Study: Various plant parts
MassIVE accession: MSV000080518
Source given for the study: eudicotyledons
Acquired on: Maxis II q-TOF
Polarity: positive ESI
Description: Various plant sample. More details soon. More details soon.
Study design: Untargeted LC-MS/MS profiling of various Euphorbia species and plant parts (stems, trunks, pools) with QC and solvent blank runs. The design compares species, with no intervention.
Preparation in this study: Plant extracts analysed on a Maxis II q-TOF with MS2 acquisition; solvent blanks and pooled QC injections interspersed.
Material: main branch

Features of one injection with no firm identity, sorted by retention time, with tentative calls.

{"spectrum": 1, "precursor": 642.4913, "rt_sec": 976, "masses": [383.2053, 341.1950, 327.1433, 309.1324, 254.0735, 253.0700, 229.0697, 211.0592, 209.0805, 181.0488], "heights": [327, 136, 168, 618, 150, 999, 500, 166, 151, 271], "label": ["", "C18H29O6+", "C16H23O7+", "C16H21O6+", "", "C12H13O6+", "C10H13O6+", "C10H11O5+", "C11H13O4+", "C9H9O4+"]}
Result: C36H68NO8+; most likely C36H64O8 as [M+NH4]+. No structure assigned. (p = 0.80)

{"spectrum": 2, "precursor": 301.2859, "rt_sec": 976, "masses": [301.2892, 191.1785, 177.1632, 163.1476, 151.1466, 149.1316, 137.1319, 135.1177, 109.1012, 95.0881], "heights": [999, 335, 470, 731, 241, 495, 911, 313, 466, 532], "label": ["C22H37+ (precursor)", "C14H23+ (C8H14 lost)", "C13H21+ (C9H16 lost)", "C12H19+ (C10H18 lost)", "C11H19+ (C11H18 lost)", "C11H17+ (C11H20 lost)", "C10H17+ (C12H20 lost)", "C10H15+ (C12H22 lost)", "C8H13+ (C14H24 lost)", ""]}
Result: Tentative composition C22H37+. (p = 0.79)

{"spectrum": 3, "precursor": 683.5171, "rt_sec": 978, "masses": [425.2499, 410.3857, 409.3800, 314.1349, 313.1287, 296.1214, 295.1175, 191.1781, 132.1018, 123.1180], "heights": [367, 94, 140, 90, 999, 211, 877, 90, 95, 122], "label": ["C23H37O7+", "", "C25H49N2O2+", "", "C15H21O7+", "", "C15H19O6+", "C14H23+", "C6H14NO2+", "C9H15+"]}
Result: Tentative composition C38H71N2O8+. Another ion of the same compound would help confirm this. (p = 0.73)

{"spectrum": 4, "precursor": 401.3751, "rt_sec": 983, "masses": [401.3775, 383.3630, 207.2101, 163.1470, 151.1465, 137.1318, 123.1158, 111.1170, 109.1015, 95.0863], "heights": [999, 115, 212, 394, 111, 88, 120, 99, 121, 183], "label": ["C28H49O+ (precursor)", "C28H47+ (H2O lost)", "C15H27+ (C13H22O lost)", "C12H19+", "C11H19+", "C10H17+", "C9H15+", "C8H15+", "C8H13+", "C7H11+"]}
Result: Tentative composition C28H49O+. Likely class: Steroids and steroid derivatives. (p = 0.86).
Structure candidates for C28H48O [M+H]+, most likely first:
  25% Campesterol, CC(C)C(C)CCC(C)C1CCC2C3CC=C4CC(O)CCC4(C)C3CCC12C
  11% CC(C)CCCC(C)C1CCC2C1(C)CCC1C3(C)CCC(O)CC3=CCC12C
  4% CC(C)CCC(C)C1CCC2C3C(C)C=C4CC(C)(O)CCC4(C)C3CCC12C
  60% something else

{"spectrum": 5, "precursor": 444.4170, "rt_sec": 985, "masses": [444.4172, 428.3973, 427.3927, 409.3813, 329.2821, 219.1730, 177.1630, 163.1467, 149.1320, 109.1009], "heights": [131, 333, 999, 266, 174, 191, 117, 373, 130, 130], "label": ["C30H54NO+ (precursor)", "", "C30H51O+ (NH3 lost)", "C30H49+ (H2O + NH3 lost)", "C23H37O+ (C7H17N lost)", "C15H23O+", "C13H21+", "C12H19+", "C11H17+", "C8H13+"]}
Result: Tentative composition C30H54NO+. A better scan would help confirm this. (p = 0.79)

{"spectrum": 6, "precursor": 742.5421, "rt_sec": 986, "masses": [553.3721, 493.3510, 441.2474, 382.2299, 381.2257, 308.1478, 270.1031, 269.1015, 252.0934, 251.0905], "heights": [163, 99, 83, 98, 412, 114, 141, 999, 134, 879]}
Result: Tentative composition C41H77NO8P+. A better scan would help confirm this.

{"spectrum": 7, "precursor": 644.5063, "rt_sec": 989, "masses": [455.3370, 344.2130, 343.2094, 231.0850, 214.0778, 213.0749, 212.0618, 211.0588, 195.0643, 193.0487], "heights": [155, 52, 241, 324, 100, 999, 75, 438, 75, 55], "label": ["C26H47O6+ (C10H23NO2 lost)", "", "C18H31O6+", "C10H15O6+", "", "C10H13O5+", "", "C10H11O5+", "C10H11O4+", "C10H9O4+"]}
Result: Tentative composition C36H70NO8+. (p = 0.63)

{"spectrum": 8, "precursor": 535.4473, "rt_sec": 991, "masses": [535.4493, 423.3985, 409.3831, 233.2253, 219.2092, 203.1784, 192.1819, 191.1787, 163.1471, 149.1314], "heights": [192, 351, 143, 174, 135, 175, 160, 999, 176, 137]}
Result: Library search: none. Ranked ion formulas (unconfirmed): C32H59N2O4+ (score 0.41, explains 95%); C37H59O2+ (score 0.24, explains 95%).

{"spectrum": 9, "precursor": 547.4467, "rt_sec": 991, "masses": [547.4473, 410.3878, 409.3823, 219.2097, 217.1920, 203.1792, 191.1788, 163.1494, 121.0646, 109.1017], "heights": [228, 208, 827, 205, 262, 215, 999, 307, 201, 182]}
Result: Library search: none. Ranked ion formulas (unconfirmed): C33H59N2O4+ (score 0.33, explains 96%). Small ions: 163.1494 C12H19+, 109.1017 C8H13+.

{"spectrum": 10, "precursor": 642.4907, "rt_sec": 996, "masses": [453.3202, 341.1945, 309.1322, 268.1165, 253.0696, 229.0696, 213.0724, 211.0589, 193.0474, 165.0538], "heights": [89, 186, 98, 121, 242, 410, 82, 999, 99, 90], "label": ["C26H45O6+ (C10H23NO2 lost)", "C18H29O6+", "C16H21O6+", "C13H18NO5+", "C12H13O6+", "C10H13O6+", "", "C10H11O5+", "C10H9O4+", "C9H9O3+"]}
Result: C36H68NO8+; most likely C36H64O8 as [M+NH4]+. No structure assigned. (p = 0.88)

{"spectrum": 11, "precursor": 656.5067, "rt_sec": 1000, "masses": [468.3390, 467.3370, 337.1996, 226.0783, 225.0757, 197.0803, 179.0687], "heights": [59, 184, 69, 136, 999, 67, 42], "label": ["", "C27H47O6+ (C10H23NO2 lost)", "C19H29O5+", "", "C11H13O5+", "C10H13O4+", "C10H11O3+"]}
Result: C37H70NO8+; most likely C37H66O8 as [M+NH4]+. No structure assigned. A better scan would help confirm this. (p = 0.75)

{"spectrum": 12, "precursor": 442.4019, "rt_sec": 1000, "masses": [426.3788, 425.3765, 407.3676, 327.2674, 203.1788, 149.1320, 137.1333, 123.1166, 109.1015, 95.0869], "heights": [380, 999, 203, 149, 170, 205, 165, 178, 166, 155], "label": ["", "C30H49O+ (NH3 lost)", "C30H47+ (H2O + NH3 lost)", "C23H35O+ (C7H17N lost)", "C15H23+", "C11H17+", "C10H17+", "C9H15+", "C8H13+", "C7H11+"]}
Result: Tentative composition C30H52NO+. Another ion of the same compound would help confirm this. (p = 0.79)

{"spectrum": 13, "precursor": 441.4058, "rt_sec": 1007, "masses": [441.4059, 427.3921, 423.4001, 409.3827, 205.1933, 191.1783, 163.1497, 149.1319, 123.1173, 109.1018], "heights": [999, 421, 460, 447, 220, 690, 249, 311, 175, 273], "label": ["C31H53O+ (precursor)", "C30H51O+ (CH2 lost)", "C31H51+ (H2O lost)", "C30H49+ (CH4O lost)", "C15H25+", "C14H23+", "", "C11H17+", "C9H15+", "C8H13+"]}
Result: C31H53O+; most likely C31H52O as [M+H]+. No structure assigned. (p = 0.88)

{"spectrum": 14, "precursor": 444.4177, "rt_sec": 1008, "masses": [429.4068, 427.3898, 411.3974, 410.3829, 409.3821, 191.1781, 163.1466, 149.1303, 135.1158, 109.1014], "heights": [545, 361, 238, 225, 569, 999, 236, 286, 269, 330], "label": ["", "C30H51O+ (NH3 lost)", "", "", "C30H49+ (H2O + NH3 lost)", "C14H23+", "C12H19+", "C11H17+", "C10H15+", "C8H13+"]}
Result: C30H54NO+; most likely C30H50O as [M+NH4]+. No structure assigned. (p = 0.72).
Structure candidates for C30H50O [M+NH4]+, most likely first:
  21% beta-amyrin, CC1(C)CCC2(C)CCC3(C)C(=CCC4C5(C)CCC(O)C(C)(C)C5CCC43C)C2C1
  4% CC(C)C1=C2CCC3(C)C(CCC4C5(C)CCC(O)C(C)(C)C5CCC43C)C2(C)CC1
  75% something else

{"spectrum": 15, "precursor": 423.3953, "rt_sec": 1012, "masses": [423.3978, 233.2238, 191.1781, 177.1620, 163.1468, 149.1323, 135.1152, 123.1160, 109.1014, 95.0864], "heights": [999, 213, 541, 190, 336, 323, 168, 211, 203, 186], "label": ["C31H51+ (precursor)", "C17H29+ (C14H22 lost)", "C14H23+", "C13H21+", "C12H19+", "C11H17+", "C10H15+", "C9H15+", "C8H13+", "C7H11+"]}
Result: Tentative composition C31H51+. (p = 0.80)

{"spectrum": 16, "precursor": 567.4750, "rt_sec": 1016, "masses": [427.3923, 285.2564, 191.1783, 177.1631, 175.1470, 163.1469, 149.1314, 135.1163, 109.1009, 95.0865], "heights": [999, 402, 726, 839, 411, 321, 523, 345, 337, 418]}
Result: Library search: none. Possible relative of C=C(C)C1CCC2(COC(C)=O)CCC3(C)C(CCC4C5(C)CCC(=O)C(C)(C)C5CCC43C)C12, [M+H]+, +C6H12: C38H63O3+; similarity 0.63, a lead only. Ranked ion formulas (unconfirmed): C38H63O3+ (score 0.38, explains 96%). Small ions: 95.0865 C7H11+.

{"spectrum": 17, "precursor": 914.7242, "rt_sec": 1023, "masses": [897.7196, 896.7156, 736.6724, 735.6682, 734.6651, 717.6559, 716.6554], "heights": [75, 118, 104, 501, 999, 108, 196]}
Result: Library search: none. No confident formula. Precursor loses H2O to 896.7156, C6H12O6 to 734.6651.

{"spectrum": 18, "precursor": 570.4712, "rt_sec": 1028, "masses": [311.1840, 200.0623, 199.0599, 182.0520, 181.0492, 109.0651], "heights": [177, 106, 999, 89, 868, 107], "label": ["C17H27O5+", "", "C9H11O5+", "", "C9H9O4+", "C7H9O+"]}
Result: C33H64NO6+; most likely C33H60O6 as [M+NH4]+. No structure assigned. (p = 0.83).
Structure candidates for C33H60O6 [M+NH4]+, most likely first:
  16% tris(2-ethylhexyl) cyclohexane-1,2,4-tricarboxylate, CCCCC(CC)COC(=O)C1CCC(C(=O)OCC(CC)CCCC)C(C(=O)OCC(CC)CCCC)C1
  9% tris(2-ethylhexyl) cyclohexane-1,2,3-tricarboxylate, CCCCC(CC)COC(=O)C1CCCC(C(=O)OCC(CC)CCCC)C1C(=O)OCC(CC)CCCC
  7% tris(2-ethylhexyl) cyclohexane-1,3,5-tricarboxylate, CCCCC(CC)COC(=O)C1CC(C(=O)OCC(CC)CCCC)CC(C(=O)OCC(CC)CCCC)C1
  6% trioctyl cyclohexane-1,3,5-tricarboxylate, CCCCCCCCOC(=O)C1CC(C(=O)OCCCCCCCC)CC(C(=O)OCCCCCCCC)C1
  5% tris(6-methylheptyl) cyclohexane-1,2,3-tricarboxylate, CC(C)CCCCCOC(=O)C1CCCC(C(=O)OCCCCCC(C)C)C1C(=O)OCCCCCC(C)C
  57% something else

{"spectrum": 19, "precursor": 611.4974, "rt_sec": 1029, "masses": [437.4110, 410.3849, 409.3817, 217.1923, 205.1927, 203.1771, 191.1781, 149.1310, 137.1315, 109.1017], "heights": [200, 455, 999, 200, 300, 204, 394, 245, 444, 409], "label": ["", "", "C25H49N2O2+", "", "", "", "C14H23+", "C11H17+", "C10H17+", "C8H13+"]}
Result: Tentative composition C35H67N2O6+. Another ion of the same compound would help confirm this. (p = 0.80)

{"spectrum": 20, "precursor": 444.4181, "rt_sec": 1030, "masses": [427.3915, 410.3843, 409.3814, 191.1785, 189.1628, 149.1315, 137.1317, 135.1168, 109.1010, 95.0860], "heights": [344, 364, 999, 542, 179, 197, 220, 228, 216, 186], "label": ["C30H51O+ (NH3 lost)", "", "C30H49+ (H2O + NH3 lost)", "C14H23+", "C14H21+", "C11H17+", "C10H17+", "C10H15+", "C8H13+", "C7H11+"]}
Result: C30H54NO+; most likely C30H50O as [M+NH4]+. No structure assigned. Likely class: Prenol lipids. (p = 0.88)

{"spectrum": 21, "precursor": 665.5435, "rt_sec": 1033, "masses": [518.3831, 407.2604, 406.2565, 295.1349, 294.1324, 277.1247, 276.1219, 204.1377, 174.1259, 121.0638], "heights": [45, 48, 182, 147, 866, 194, 999, 278, 48, 41], "label": ["", "", "", "", "C15H20NO5+", "", "C15H18NO4+", "C13H18NO+", "C12H16N+", "C8H9O+"]}
Result: Tentative composition C39H73N2O6+. (p = 0.51)

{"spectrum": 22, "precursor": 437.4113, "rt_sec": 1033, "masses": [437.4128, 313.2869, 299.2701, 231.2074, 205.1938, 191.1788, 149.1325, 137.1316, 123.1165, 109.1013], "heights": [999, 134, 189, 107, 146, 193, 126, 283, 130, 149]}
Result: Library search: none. Ranked ion formulas (unconfirmed): C27H53N2O2+ (score 0.42, explains 96%); C32H53+ (score 0.37, explains 87%).

{"spectrum": 23, "precursor": 609.4945, "rt_sec": 1036, "masses": [438.4153, 437.4125, 299.2705, 285.2563, 205.1935, 191.1770, 151.1469, 149.1318, 137.1316, 123.1160], "heights": [361, 999, 239, 184, 124, 137, 130, 202, 324, 147], "label": ["", "C32H53+ (C8H12O4 lost)", "C22H35+", "C21H33+", "C15H25+", "C14H23+", "C11H19+", "C11H17+", "C10H17+", "C9H15+"]}
Result: Tentative composition C40H65O4+. A better scan would help confirm this. (p = 0.56)

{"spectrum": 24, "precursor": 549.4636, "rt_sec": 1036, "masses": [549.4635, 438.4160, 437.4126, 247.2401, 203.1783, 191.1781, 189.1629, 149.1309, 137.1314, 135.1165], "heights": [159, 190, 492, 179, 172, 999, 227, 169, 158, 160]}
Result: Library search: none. Ranked ion formulas (unconfirmed): C38H61O2+ (score 0.57, explains 95%); C33H61N2O4+ (score 0.23, explains 95%). Under C38H61O2+: assigned ions: 437.4126 C32H53+, 247.2401 C18H31+, 203.1783 C15H23+, 191.1781 C14H23+, 189.1629 C14H21+, 149.1309 C11H17+, 137.1314 C10H17+, 135.1165 C10H15+.

{"spectrum": 25, "precursor": 512.4807, "rt_sec": 1042, "masses": [477.4450, 259.2402, 203.1780, 163.1470, 149.1316, 137.1319, 123.1161, 109.1014, 95.0863, 81.0715], "heights": [946, 859, 588, 590, 752, 814, 568, 999, 679, 825], "label": ["C35H57+ (H2O + NH3 lost)", "C19H31+", "C15H23+", "C12H19+", "C11H17+", "C10H17+", "C9H15+", "C8H13+", "C7H11+", "C6H9+"]}
Result: C35H62NO+; most likely C35H58O as [M+NH4]+. No structure assigned. (p = 0.83)

{"spectrum": 26, "precursor": 735.5855, "rt_sec": 1046, "masses": [735.5850, 651.5355, 623.4601, 605.4508, 522.3965, 521.3931, 409.2682, 392.2593, 391.2576, 279.1323], "heights": [486, 70, 77, 179, 345, 999, 226, 168, 690, 83], "label": ["C43H79N2O7+ (precursor)", "", "C35H63N2O7+ (C8H16 lost)", "C35H61N2O6+ (C8H18O lost)", "", "C30H53N2O5+", "C22H37N2O5+", "", "C22H35N2O4+", "C14H19N2O4+"]}
Result: Tentative composition C43H79N2O7+. (p = 0.70)

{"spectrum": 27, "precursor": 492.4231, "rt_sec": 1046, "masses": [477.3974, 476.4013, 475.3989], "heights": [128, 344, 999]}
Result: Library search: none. Ranked ion formulas (unconfirmed): C27H58NO6+ (score 0.79, explains 70%); C31H58NOS+ (score 0.16, explains 69%). Precursor loses NH3 to 475.3989.

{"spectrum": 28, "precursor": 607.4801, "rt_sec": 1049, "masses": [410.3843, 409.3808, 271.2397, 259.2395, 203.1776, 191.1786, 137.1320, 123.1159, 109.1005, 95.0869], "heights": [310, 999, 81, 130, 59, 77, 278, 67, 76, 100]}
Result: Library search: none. Ranked ion formulas (unconfirmed): C39H63N2O3+ (score 0.08, explains 100%). Small ions: 95.0869 C7H11+.

{"spectrum": 29, "precursor": 423.3951, "rt_sec": 1049, "masses": [423.3952, 409.3762, 299.2714, 191.1772, 177.1621, 163.1463, 149.1317, 137.1304, 109.1006, 95.0864], "heights": [999, 159, 152, 315, 288, 207, 234, 234, 171, 180], "label": ["C31H51+ (precursor)", "", "C22H35+ (C9H16 lost)", "C14H23+", "C13H21+", "C12H19+", "C11H17+", "C10H17+", "C8H13+", "C7H11+"]}
Result: Tentative composition C31H51+. A better scan would help confirm this. (p = 0.79)

{"spectrum": 30, "precursor": 570.4706, "rt_sec": 1052, "masses": [410.3830, 409.3807, 311.1829, 229.1921, 205.1925, 203.1767, 199.0578, 191.1775, 181.0477, 177.1628], "heights": [380, 999, 156, 211, 135, 109, 573, 143, 517, 108], "label": ["", "C30H49+ (C3H15NO6 lost)", "C17H27O5+", "C17H25+", "C15H25+", "C15H23+", "C9H11O5+", "C14H23+", "C9H9O4+", "C13H21+"]}
Result: Tentative composition C33H64NO6+. (p = 0.51)

{"spectrum": 31, "precursor": 856.6830, "rt_sec": 1053, "masses": [856.6835, 696.6377, 695.6353, 694.6338, 677.6239, 676.6254], "heights": [57, 101, 494, 999, 55, 126], "label": ["C49H94NO10+ (precursor)", "", "", "C43H84NO5+ (C6H10O5 lost)", "C47H81O2+ (C2H13NO8 lost)", "C43H82NO4+ (C6H12O6 lost)"]}
Result: C49H94NO10+; most likely C49H93NO10 as [M+H]+. No structure assigned. (p = 0.81).
Structure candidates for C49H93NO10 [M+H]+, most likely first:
  6% gracilarioside, CCCCCCCCCCCCCCCCCCCCCCCC(O)C(=O)NC(COC1OC(CO)C(O)C(O)C1O)C(O)C(O)CC=CCCCCC1CC1CCCC
  94% something else

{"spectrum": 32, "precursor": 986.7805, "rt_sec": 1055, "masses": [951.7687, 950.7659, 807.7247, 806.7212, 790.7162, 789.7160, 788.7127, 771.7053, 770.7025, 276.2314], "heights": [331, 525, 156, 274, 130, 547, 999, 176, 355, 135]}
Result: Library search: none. No confident formula. Precursor loses 2 H2O to 950.7659, C6H12O6 to 806.7212.

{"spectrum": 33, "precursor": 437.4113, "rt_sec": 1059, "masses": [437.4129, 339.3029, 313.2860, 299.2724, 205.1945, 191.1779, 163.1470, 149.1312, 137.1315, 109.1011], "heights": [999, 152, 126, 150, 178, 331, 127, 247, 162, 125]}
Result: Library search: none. Ranked ion formulas (unconfirmed): C27H53N2O2+ (score 0.35, explains 94%); C32H53+ (score 0.30, explains 96%).

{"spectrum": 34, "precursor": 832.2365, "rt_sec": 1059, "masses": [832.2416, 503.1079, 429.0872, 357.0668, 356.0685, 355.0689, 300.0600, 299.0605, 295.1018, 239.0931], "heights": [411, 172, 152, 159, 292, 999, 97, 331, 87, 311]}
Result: Likely siloxane background ion. (p = 0.95)
